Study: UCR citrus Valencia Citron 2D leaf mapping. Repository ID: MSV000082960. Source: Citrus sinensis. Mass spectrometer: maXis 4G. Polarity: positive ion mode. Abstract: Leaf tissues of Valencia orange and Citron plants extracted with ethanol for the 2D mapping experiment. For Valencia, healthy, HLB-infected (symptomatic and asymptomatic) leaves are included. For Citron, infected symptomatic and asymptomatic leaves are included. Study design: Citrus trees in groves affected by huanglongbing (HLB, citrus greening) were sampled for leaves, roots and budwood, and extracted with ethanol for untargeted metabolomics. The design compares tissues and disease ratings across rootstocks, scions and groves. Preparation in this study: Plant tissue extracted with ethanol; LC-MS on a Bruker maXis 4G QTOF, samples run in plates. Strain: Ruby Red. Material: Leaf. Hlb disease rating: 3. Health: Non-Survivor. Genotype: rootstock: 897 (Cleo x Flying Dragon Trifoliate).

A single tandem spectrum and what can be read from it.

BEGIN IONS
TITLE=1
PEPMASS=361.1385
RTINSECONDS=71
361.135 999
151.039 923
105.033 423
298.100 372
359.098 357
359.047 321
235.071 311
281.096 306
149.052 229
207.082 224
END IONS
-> No annotation.
